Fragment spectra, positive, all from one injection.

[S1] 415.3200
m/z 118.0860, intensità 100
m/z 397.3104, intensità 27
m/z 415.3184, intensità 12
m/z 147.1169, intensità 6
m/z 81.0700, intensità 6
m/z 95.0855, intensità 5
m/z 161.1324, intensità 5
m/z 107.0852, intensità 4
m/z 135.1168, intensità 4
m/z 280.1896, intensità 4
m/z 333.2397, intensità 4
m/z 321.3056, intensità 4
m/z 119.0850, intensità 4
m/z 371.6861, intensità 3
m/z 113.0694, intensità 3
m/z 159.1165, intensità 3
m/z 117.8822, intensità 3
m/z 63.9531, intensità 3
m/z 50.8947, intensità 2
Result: Ion formula C27H43O3+; adduct and structure open. This scan alone may not settle the call. Much of the strong signal is not assigned to this ion. Eluted at 5.2 min.

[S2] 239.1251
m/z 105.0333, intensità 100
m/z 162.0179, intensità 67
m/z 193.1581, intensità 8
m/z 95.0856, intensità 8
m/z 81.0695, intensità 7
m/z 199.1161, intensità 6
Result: Ion formula probably C11H20NaO4+. This spectrum alone may not be enough to confirm it. Estimated probability 0.52. Eluted at 5.2 min.
Annotated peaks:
  105.0333 C7H5O+ loss of C4H15NaO3
  95.0856 C7H11+ loss of C4H9NaO4
  81.0695 C6H9+ loss of C5H11NaO4

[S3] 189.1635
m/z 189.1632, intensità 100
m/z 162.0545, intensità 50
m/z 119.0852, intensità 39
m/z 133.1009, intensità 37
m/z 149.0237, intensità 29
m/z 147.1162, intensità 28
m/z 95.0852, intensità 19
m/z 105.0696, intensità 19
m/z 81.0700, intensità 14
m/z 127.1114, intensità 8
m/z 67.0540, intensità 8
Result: Ion formula C14H21+; adduct and structure open. Estimated probability 1.00. Eluted at 5.2 min.
Annotated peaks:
  189.1632 C14H21+ precursor
  147.1162 C11H15+ loss of C3H6
  133.1009 C10H13+ loss of C4H8
  119.0852 C9H11+ loss of C5H10
  105.0696 C8H9+ loss of C6H12
  95.0852 C7H11+ loss of C7H10
  81.0700 C6H9+ loss of C8H12
  67.0540 C5H7+ loss of C9H14
Ranked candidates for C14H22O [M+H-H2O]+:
  C=C(C)C1CCC2(C)CCC(O)C=C2C1, p=0.09
  CC1(O)CCC2C=CCC3C(C21)C3(C)C (in silico), p=0.03
  CC1=CC2(C=CC(C)O2)C(C(C)C)CC1, p=0.03
  none of these, p=0.85

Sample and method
Sample origin: Mus musculus
MS platform: Q Exactive
Extract: methanol-water (1:1)
Method: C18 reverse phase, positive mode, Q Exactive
Strain: C57BL/6N
Material: stool
Treatment: MV
Latitude and longitude as deposited: 42.06 N, 87.67 W
Time: post stress
Sleep: sleep deprivation
Dataset: ONR Primary - Stool
